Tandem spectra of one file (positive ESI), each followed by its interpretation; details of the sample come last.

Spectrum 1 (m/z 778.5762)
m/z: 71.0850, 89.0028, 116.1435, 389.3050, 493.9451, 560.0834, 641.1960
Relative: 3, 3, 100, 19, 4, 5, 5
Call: Ion formula probably C45H81NO7P+. Confidence 0.61.
Peak formulas, by exact mass: 389.3050: C25H41O3+ | 116.1435: C7H18N+

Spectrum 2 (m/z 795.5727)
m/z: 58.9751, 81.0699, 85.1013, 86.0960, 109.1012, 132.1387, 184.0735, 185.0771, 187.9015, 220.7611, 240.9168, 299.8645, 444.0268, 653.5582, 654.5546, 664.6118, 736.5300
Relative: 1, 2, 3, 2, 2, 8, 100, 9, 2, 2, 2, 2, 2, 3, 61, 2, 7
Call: Composition C45H81NO8P+; not identified further. Class: Glycerophospholipids. What was isolated is the M+1 isotope of that ion. Confidence 0.96.

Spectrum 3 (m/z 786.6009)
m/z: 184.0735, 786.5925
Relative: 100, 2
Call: Composition C44H85NO8P+; not identified further. Class: Glycerophospholipids. A better scan would help confirm this. Confidence 0.96.
Peak formulas, by exact mass: 786.5925: C44H85NO8P+ (precursor) | 184.0735: C5H15NO4P+

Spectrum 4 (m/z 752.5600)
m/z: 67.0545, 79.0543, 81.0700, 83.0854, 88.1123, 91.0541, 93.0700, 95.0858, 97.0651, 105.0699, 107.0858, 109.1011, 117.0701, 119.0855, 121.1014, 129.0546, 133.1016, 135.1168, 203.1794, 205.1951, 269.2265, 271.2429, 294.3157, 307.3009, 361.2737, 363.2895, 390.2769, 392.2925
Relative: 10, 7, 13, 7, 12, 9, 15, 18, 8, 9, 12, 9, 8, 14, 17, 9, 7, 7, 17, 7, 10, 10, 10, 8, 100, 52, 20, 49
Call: Ion C43H79NO7P+, likely [M+H]+ of C43H78NO7P; structure open. Class: Glycerophospholipids. Confidence 0.99.
Peak formulas, by exact mass: 392.2925: C20H43NO4P+ | 390.2769: C20H41NO4P+ | 363.2895: C23H39O3+ | 361.2737: C23H37O3+ | 307.3009: C21H39O+ | 294.3157: C20H40N+ | 271.2429: C20H31+ | 269.2265: C20H29+ | 205.1951: C15H25+ | 203.1794: C15H23+ | 135.1168: C10H15+ | 133.1016: C10H13+ | 129.0546: C6H9O3+ | 121.1014: C9H13+ | 119.0855: C9H11+ | 117.0701: C9H9+ | 109.1011: C8H13+ | 107.0858: C8H11+ | 105.0699: C8H9+ | 97.0651: C6H9O+ | 95.0858: C7H11+ | 93.0700: C7H9+ | 91.0541: C7H7+ | 88.1123: C5H14N+ | 83.0854: C6H11+ | 81.0700: C6H9+ | 79.0543: C6H7+ | 67.0545: C5H7+

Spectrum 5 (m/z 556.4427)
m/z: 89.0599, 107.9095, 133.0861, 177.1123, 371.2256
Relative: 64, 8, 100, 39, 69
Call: [M+NH4]+ of C28H58O9; probably Octaethylene glycol monododecyl ether, CCCCCCCCCCCCOCCOCCOCCOCCOCCOCCOCCOCCO or a near isomer. Class: Organooxygen compounds. Confidence 0.75.
Peak formulas, by exact mass: 177.1123: C8H17O4+ | 133.0861: C6H13O3+ | 89.0599: C4H9O2+
Candidates for C28H58O9 [M+NH4]+, with the chance of each: Octaethylene glycol monododecyl ether, CCCCCCCCCCCCOCCOCCOCCOCCOCCOCCOCCOCCO, p=75% | other, p=25%

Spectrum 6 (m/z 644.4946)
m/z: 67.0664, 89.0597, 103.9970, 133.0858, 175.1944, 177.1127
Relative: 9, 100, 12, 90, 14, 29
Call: Ion C32H70NO11+, likely [M+NH4]+ of C32H66O11; structure open. Class: Organooxygen compounds. Confidence 0.86.
Peak formulas, by exact mass: 177.1127: C8H17O4+ | 133.0858: C6H13O3+ | 89.0597: C4H9O2+
Candidates for C32H66O11 [M+NH4]+, with the chance of each: CCCCCCCCCCCCOCCOCCOCCOCCOCCOCCOCCOCCOCCOCCO, p=37% | CC(C)CC(C)CC(CC(C)C)OCCOCCOCCOCCOCCOCCOCCOCCOCCOCCO, p=6% | CCCCCCCCCCC(C)OCCOCCOCCOCCOCCOCCOCCOCCOCCOCCO (in silico), p=4% | other, p=53%

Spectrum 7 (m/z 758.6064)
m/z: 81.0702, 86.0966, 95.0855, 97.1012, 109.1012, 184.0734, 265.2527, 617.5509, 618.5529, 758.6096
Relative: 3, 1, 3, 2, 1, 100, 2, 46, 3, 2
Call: Ion formula probably C43H85NO7P+. Class: Glycerophospholipids. Confidence 0.85.
Peak formulas, by exact mass: 758.6096: C43H85NO7P+ (precursor) | 617.5509: C40H73O4+ loss of C3H12NO3P | 184.0734: C5H15NO4P+

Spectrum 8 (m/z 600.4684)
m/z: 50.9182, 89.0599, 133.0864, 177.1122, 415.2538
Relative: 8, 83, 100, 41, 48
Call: [M+NH4]+ of C30H62O10; probably Polidocanol, CCCCCCCCCCCCOCCOCCOCCOCCOCCOCCOCCOCCOCCO or a near isomer. Class: Organooxygen compounds. Confidence 0.86.
Peak formulas, by exact mass: 415.2538: C18H39O10+ loss of C12H27N | 177.1122: C8H17O4+ | 133.0864: C6H13O3+ | 89.0599: C4H9O2+
Candidates for C30H62O10 [M+NH4]+, with the chance of each: Polidocanol, CCCCCCCCCCCCOCCOCCOCCOCCOCCOCCOCCOCCOCCO, p=86% | other, p=14%

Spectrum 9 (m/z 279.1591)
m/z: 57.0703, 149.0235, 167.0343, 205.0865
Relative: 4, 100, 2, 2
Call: Ion C16H23O4+, likely [M+H]+ of C16H22O4; structure open. Class: Benzene and substituted derivatives. Confidence 0.82.
Peak formulas, by exact mass: 149.0235: C8H5O3+ loss of C8H18O | 57.0703: C4H9+
Candidates for C16H22O4 [M+H]+, with the chance of each: Dibutyl phthalate, CCCCOC(=O)c1ccccc1C(=O)OCCCC, p=47% | Octyl hydrogen phthalate, CCCCCCCCOC(=O)c1ccccc1C(=O)O, p=9% | Diisobutyl phthalate, CC(C)COC(=O)c1ccccc1C(=O)OCC(C)C, p=7% | Butyl isobutyl phthalate, CCCCOC(=O)c1ccccc1C(=O)OCC(C)C, p=5% | other, p=32%

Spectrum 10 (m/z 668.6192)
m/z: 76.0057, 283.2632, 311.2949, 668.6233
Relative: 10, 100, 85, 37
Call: Ion formula probably C41H82NO5+. Confidence 0.80.
Peak formulas, by exact mass: 668.6233: C41H82NO5+ (precursor) | 311.2949: C20H39O2+ | 283.2632: C18H35O2+

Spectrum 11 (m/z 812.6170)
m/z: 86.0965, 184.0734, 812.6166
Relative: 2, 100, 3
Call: Ion C46H87NO8P+, likely [M+H]+ of C46H86NO8P; structure open. Class: Glycerophospholipids. Confidence 0.89.
Peak formulas, by exact mass: 812.6166: C46H87NO8P+ (precursor) | 184.0734: C5H15NO4P+

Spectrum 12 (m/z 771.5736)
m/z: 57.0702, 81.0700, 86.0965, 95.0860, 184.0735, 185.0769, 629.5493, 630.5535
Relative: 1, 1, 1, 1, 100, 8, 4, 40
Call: Composition C43H81NO8P+; not identified further. Class: Glycerophospholipids. What was isolated is the M+1 isotope of that ion. Confidence 0.98.

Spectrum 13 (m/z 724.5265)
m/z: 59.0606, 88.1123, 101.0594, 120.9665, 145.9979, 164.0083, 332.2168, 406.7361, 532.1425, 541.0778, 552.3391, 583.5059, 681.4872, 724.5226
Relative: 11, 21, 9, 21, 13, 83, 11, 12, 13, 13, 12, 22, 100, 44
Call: Composition C39H76NNaO7P+; not identified further. A better scan would help confirm this.

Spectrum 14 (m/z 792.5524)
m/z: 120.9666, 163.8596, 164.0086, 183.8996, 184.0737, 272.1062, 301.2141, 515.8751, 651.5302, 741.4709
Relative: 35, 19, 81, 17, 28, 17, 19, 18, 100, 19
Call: Ion formula probably C43H80NNaO8P+. Class: Glycerophospholipids. Confidence 0.72.
Peak formulas, by exact mass: 651.5302: C41H72NaO4+ loss of C2H8NO4P | 301.2141: C18H30NaO2+ | 272.1062: C19H14NO+ | 164.0086: C2H8NNaO4P+

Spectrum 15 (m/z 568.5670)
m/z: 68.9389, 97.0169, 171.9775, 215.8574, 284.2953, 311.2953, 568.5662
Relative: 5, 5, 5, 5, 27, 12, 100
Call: Tentatively the lipid Cer 36:0;O2 (C36H73NO3, [M+H]+). Confidence 0.56.
Peak formulas, by exact mass: 568.5662: C36H74NO3+ (precursor) | 311.2953: C20H39O2+ | 284.2953: C18H38NO+

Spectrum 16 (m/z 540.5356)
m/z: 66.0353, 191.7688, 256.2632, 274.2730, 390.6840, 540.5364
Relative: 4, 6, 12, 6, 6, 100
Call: Tentatively the lipid Cer 34:0;O2 (C34H69NO3, [M+H]+). Confidence 0.58.
Peak formulas, by exact mass: 540.5364: C34H70NO3+ (precursor) | 274.2730: C16H36NO2+ | 256.2632: C16H34NO+

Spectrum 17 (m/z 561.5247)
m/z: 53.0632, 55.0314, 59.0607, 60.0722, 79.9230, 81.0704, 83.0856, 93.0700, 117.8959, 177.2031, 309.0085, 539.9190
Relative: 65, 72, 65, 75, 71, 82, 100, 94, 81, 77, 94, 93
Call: Ion formula probably C37H69O3+. A better scan would help confirm this. Much of the strong signal is not assigned to this ion.

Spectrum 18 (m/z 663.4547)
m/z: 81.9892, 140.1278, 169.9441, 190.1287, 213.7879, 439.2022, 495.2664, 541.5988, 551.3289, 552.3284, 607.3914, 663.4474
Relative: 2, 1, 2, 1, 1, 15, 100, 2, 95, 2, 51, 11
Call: [M+H]+ of C42H63O4P, probably Tris(2,4-di-tert-butylphenyl)phosphate, CC(C)(C)c1ccc(OP(=O)(Oc2ccc(C(C)(C)C)cc2C(C)(C)C)Oc2ccc(C(C)(C)C)cc2C(C)(C)C)c(C(C)(C)C)c1. Class: Organic phosphoric acids and derivatives. Confidence 0.80.
Peak formulas, by exact mass: 663.4474: C42H64O4P+ (precursor) | 607.3914: C38H56O4P+ loss of C4H8 | 551.3289: C34H48O4P+ loss of C8H16 | 495.2664: C30H40O4P+ loss of C12H24 | 439.2022: C26H32O4P+
Candidates for C42H63O4P [M+H]+, with the chance of each: Tris(2,4-di-tert-butylphenyl)phosphate, CC(C)(C)c1ccc(OP(=O)(Oc2ccc(C(C)(C)C)cc2C(C)(C)C)Oc2ccc(C(C)(C)C)cc2C(C)(C)C)c(C(C)(C)C)c1, p=80% | tris(3,5-ditert-butylphenyl) phosphate, CC(C)(C)c1cc(OP(=O)(Oc2cc(C(C)(C)C)cc(C(C)(C)C)c2)Oc2cc(C(C)(C)C)cc(C(C)(C)C)c2)cc(C(C)(C)C)c1, p=4% | other, p=16%

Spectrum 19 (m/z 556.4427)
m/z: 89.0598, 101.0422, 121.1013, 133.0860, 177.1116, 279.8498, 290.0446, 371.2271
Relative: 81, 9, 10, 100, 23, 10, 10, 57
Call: [M+NH4]+ of C28H58O9; probably Octaethylene glycol monododecyl ether, CCCCCCCCCCCCOCCOCCOCCOCCOCCOCCOCCOCCO or a near isomer. Class: Organooxygen compounds. Confidence 0.74.
Peak formulas, by exact mass: 371.2271: C16H35O9+ loss of C12H27N | 177.1116: C8H17O4+ | 133.0860: C6H13O3+ | 121.1013: C9H13+ | 89.0598: C4H9O2+
Candidates for C28H58O9 [M+NH4]+, with the chance of each: Octaethylene glycol monododecyl ether, CCCCCCCCCCCCOCCOCCOCCOCCOCCOCCOCCOCCO, p=74% | other, p=26%

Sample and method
Organism or sample type: Homo sapiens
Mass spectrometer: Thermo Q Exactive Orbitrap
Preparation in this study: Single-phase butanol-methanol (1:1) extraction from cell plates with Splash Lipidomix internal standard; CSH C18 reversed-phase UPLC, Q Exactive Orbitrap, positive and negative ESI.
Run details: strain: LNCaP AI; material: LNCaP AI cells; method: positive polarity, reversed-phase C18; extract: butanol-methanol (1:1); chromatography: Reversed phase; Acquity CSH C18 (100 x 2.1mm, 1.7um)
Data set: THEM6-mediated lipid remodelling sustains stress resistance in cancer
